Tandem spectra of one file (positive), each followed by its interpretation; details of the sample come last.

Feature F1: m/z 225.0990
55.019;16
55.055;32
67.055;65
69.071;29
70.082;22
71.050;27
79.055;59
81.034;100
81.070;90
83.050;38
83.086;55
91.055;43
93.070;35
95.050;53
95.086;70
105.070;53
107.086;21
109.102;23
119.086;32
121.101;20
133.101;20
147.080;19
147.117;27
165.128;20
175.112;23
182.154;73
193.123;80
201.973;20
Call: Low-mass fragments fit 119.086 C9H11+, 109.102 C8H13+, 107.086 C8H11+, 105.070 C8H9+, 95.086 C7H11+, 93.070 C7H9+, 91.055 C7H7+, 83.086 C6H11+, 81.070 C6H9+, 79.055 C6H7+, 69.071 C5H9+, 67.055 C5H7+, 55.055 C4H7+, 55.019 C3H3O+. Possible markers: 91.055 (benzyl or tropylium). RT 241 s.

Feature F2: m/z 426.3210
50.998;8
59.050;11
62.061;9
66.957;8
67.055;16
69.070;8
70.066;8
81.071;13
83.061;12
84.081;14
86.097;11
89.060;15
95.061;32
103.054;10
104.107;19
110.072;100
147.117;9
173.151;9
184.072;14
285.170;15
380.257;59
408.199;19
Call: Low-mass fragments fit 104.107 C5H14NO+, 103.054 C8H7+, 95.061 C5H7N2+, 89.060 C4H9O2+, 86.097 C5H12N+, 84.081 C5H10N+, 83.061 C4H7N2+, 81.071 C6H9+, 70.066 C4H8N+, 69.070 C5H9+, 67.055 C5H7+, 62.061 C2H8NO+, 59.050 C3H7O+. Possible markers: 104.107 (choline). RT 241 s.

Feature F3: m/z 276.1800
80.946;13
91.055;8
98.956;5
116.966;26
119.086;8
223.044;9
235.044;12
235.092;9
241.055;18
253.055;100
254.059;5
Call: Low-mass fragments fit 119.086 C9H11+, 91.055 C7H7+. RT 241 s.

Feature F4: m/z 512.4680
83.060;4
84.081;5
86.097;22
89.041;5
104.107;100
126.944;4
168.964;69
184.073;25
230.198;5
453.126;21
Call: Low-mass fragments fit 104.107 C5H14NO+, 86.097 C5H12N+. Possible markers: 104.107 (choline). RT 242 s.

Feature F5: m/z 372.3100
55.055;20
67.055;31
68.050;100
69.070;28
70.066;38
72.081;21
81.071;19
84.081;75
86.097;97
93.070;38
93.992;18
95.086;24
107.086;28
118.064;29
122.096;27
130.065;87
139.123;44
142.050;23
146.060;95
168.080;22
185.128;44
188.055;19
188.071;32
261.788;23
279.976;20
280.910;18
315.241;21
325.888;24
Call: Best ion formula, uncertain: C21H42NO4+. This scan alone may not settle the call. (p = 0.78). RT 239 s.
Peak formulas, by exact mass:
  55.055 = C4H7+
  67.055 = C5H7+
  68.050 = C4H6N+
  69.070 = C5H9+
  70.066 = C4H8N+
  72.081 = C4H10N+
  81.071 = C6H9+
  84.081 = C5H10N+
  86.097 = C5H12N+
  93.070 = C7H9+
  95.086 = C7H11+
  107.086 = C8H11+
  118.064 = C8H8N+
  122.096 = C8H12N+
  130.065 = C9H8N+
  142.050 = C6H8NO3+

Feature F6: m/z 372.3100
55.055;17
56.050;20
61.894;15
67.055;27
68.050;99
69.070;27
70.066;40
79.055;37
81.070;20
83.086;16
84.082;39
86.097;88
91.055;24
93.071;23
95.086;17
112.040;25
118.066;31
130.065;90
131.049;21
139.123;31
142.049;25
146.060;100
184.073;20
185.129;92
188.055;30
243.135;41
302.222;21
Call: Best ion formula, uncertain: C21H42NO4+. This scan alone may not settle the call. (p = 0.80). RT 241 s.
Peak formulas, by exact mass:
  55.055 = C4H7+
  56.050 = C3H6N+
  67.055 = C5H7+
  68.050 = C4H6N+
  69.070 = C5H9+
  70.066 = C4H8N+
  79.055 = C6H7+
  81.070 = C6H9+
  83.086 = C6H11+
  84.082 = C5H10N+
  86.097 = C5H12N+
  91.055 = C7H7+
  93.071 = C7H9+
  95.086 = C7H11+
  112.040 = C5H6NO2+
  118.066 = C8H8N+
  130.065 = C9H8N+
  131.049 = C9H7O+
  142.049 = C6H8NO3+

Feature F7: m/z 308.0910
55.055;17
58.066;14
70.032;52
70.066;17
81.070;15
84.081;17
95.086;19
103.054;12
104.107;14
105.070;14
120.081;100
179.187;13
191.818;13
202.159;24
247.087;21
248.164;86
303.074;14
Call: Low-mass fragments fit 120.081 C8H10N+, 104.107 C5H14NO+, 103.054 C8H7+, 95.086 C7H11+, 84.081 C5H10N+, 81.070 C6H9+, 70.066 C4H8N+, 58.066 C3H8N+, 55.055 C4H7+. Possible markers: 120.081 (phenylalanine immonium), 84.081 (lysine or pipecolate immonium), 70.066 (proline immonium). RT 240 s.

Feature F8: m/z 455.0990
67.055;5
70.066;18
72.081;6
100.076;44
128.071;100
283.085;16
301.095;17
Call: Low-mass fragments fit 72.081 C4H10N+, 70.066 C4H8N+. Possible markers: 70.066 (proline immonium). RT 245 s.

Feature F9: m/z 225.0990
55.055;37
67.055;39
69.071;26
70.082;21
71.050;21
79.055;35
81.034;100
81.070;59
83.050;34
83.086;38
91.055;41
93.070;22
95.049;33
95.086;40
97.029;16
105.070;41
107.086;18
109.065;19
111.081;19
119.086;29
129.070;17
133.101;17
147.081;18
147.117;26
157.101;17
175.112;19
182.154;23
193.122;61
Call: Low-mass fragments fit 107.086 C8H11+, 105.070 C8H9+, 95.086 C7H11+, 93.070 C7H9+, 91.055 C7H7+, 83.086 C6H11+, 81.070 C6H9+, 79.055 C6H7+, 69.071 C5H9+, 67.055 C5H7+, 55.055 C4H7+. Possible markers: 91.055 (benzyl or tropylium). RT 243 s.

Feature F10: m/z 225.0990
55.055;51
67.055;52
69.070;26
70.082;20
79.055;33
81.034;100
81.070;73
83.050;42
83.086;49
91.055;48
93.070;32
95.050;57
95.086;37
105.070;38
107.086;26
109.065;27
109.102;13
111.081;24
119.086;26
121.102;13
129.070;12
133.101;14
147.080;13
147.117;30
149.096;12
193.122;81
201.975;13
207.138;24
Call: Low-mass fragments fit 133.101 C10H13+, 121.102 C9H13+, 119.086 C9H11+, 109.102 C8H13+, 107.086 C8H11+, 105.070 C8H9+, 95.086 C7H11+, 93.070 C7H9+, 91.055 C7H7+, 83.086 C6H11+, 81.070 C6H9+, 79.055 C6H7+, 69.070 C5H9+, 67.055 C5H7+, 55.055 C4H7+. Possible markers: 91.055 (benzyl or tropylium). RT 244 s.

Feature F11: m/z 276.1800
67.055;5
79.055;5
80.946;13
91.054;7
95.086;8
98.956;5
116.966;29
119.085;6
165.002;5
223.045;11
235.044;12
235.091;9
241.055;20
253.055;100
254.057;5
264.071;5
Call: Low-mass fragments fit 95.086 C7H11+, 91.054 C7H7+. RT 242 s.

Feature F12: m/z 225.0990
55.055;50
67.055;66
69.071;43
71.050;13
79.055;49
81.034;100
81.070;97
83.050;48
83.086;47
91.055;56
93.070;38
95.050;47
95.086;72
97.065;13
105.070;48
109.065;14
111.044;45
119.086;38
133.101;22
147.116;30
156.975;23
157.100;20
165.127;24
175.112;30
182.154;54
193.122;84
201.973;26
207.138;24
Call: Low-mass fragments fit 133.101 C10H13+, 119.086 C9H11+, 105.070 C8H9+, 95.086 C7H11+, 93.070 C7H9+, 91.055 C7H7+, 83.086 C6H11+, 81.070 C6H9+, 79.055 C6H7+, 69.071 C5H9+, 67.055 C5H7+, 55.055 C4H7+. Possible markers: 91.055 (benzyl or tropylium). RT 240 s.

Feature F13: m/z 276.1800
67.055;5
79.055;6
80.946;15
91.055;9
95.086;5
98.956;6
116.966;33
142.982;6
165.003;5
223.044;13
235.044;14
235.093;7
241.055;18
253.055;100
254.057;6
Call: Low-mass fragments fit 91.055 C7H7+, 79.055 C6H7+, 67.055 C5H7+. RT 243 s.

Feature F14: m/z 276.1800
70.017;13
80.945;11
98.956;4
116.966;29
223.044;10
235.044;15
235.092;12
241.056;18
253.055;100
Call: Best ion formula, uncertain: C13H26NO5+. The call may need more than this one scan. Some main peaks are unassigned, so the spectrum may be mixed. RT 239 s.

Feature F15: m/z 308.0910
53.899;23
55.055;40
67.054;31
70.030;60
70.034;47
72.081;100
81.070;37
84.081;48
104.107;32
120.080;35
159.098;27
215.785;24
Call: Formula candidates: C18H14NO4+ (71% of fragment height); C10H18N3O6S+ (71% of fragment height). Assuming C18H14NO4+: fragments: 70.030 C3H4NO+, 67.054 C5H7+, 55.055 C4H7+. RT 243 s.

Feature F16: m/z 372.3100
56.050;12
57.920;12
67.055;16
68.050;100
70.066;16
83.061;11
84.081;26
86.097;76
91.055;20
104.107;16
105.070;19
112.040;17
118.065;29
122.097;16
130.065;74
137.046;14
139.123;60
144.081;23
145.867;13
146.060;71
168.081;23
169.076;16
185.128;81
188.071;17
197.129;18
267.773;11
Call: Best ion formula, uncertain: C21H42NO4+. This scan alone may not settle the call. (p = 0.81). RT 243 s.
Peak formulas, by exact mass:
  56.050 = C3H6N+
  67.055 = C5H7+
  68.050 = C4H6N+
  70.066 = C4H8N+
  84.081 = C5H10N+
  86.097 = C5H12N+
  91.055 = C7H7+
  104.107 = C5H14NO+
  105.070 = C8H9+
  112.040 = C5H6NO2+
  118.065 = C8H8N+
  122.097 = C8H12N+
  130.065 = C9H8N+
  144.081 = C10H10N+

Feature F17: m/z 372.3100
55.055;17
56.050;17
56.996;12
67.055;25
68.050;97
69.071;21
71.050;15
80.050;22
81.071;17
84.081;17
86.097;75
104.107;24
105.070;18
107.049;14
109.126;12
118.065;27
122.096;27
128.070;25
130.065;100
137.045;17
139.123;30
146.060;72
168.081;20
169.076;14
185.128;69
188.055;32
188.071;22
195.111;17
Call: Best ion formula, uncertain: C21H42NO4+. This scan alone may not settle the call. (p = 0.79). RT 242 s.
Peak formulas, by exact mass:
  55.055 = C4H7+
  56.050 = C3H6N+
  56.996 = C2HO2+
  67.055 = C5H7+
  68.050 = C4H6N+
  69.071 = C5H9+
  71.050 = C4H7O+
  80.050 = C5H6N+
  81.071 = C6H9+
  84.081 = C5H10N+
  86.097 = C5H12N+
  104.107 = C5H14NO+
  105.070 = C8H9+
  107.049 = C7H7O+
  118.065 = C8H8N+
  122.096 = C8H12N+
  128.070 = C6H10NO2+
  130.065 = C9H8N+

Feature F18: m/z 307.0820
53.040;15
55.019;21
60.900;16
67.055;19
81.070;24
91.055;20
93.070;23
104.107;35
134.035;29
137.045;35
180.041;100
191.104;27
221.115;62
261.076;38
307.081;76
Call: Best ion formula, uncertain: C15H15O7+. This scan alone may not settle the call. (p = 0.66). RT 241 s.
Peak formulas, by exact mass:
  53.040 = C4H5+
  55.019 = C3H3O+
  67.055 = C5H7+
  81.070 = C6H9+
  91.055 = C7H7+
  93.070 = C7H9+
  137.045 = C4H9O5+
  261.076 = C14H13O5+ (loss of CH2O2)
  307.081 = C15H15O7+ (precursor)

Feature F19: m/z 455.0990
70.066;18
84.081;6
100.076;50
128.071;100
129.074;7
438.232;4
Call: Low-mass fragments fit 84.081 C5H10N+, 70.066 C4H8N+. Possible markers: 70.066 (proline immonium). RT 242 s.

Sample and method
Species: Papio
Instrument: Q Exactive
Study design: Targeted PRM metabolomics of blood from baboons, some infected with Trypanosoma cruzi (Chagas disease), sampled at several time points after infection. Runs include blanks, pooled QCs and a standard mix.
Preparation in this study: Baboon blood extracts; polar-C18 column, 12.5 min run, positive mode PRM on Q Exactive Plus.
Material: blood
Method: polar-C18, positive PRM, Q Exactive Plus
Dataset: Massive UTEP BB Pos PRM 04192019
Accession: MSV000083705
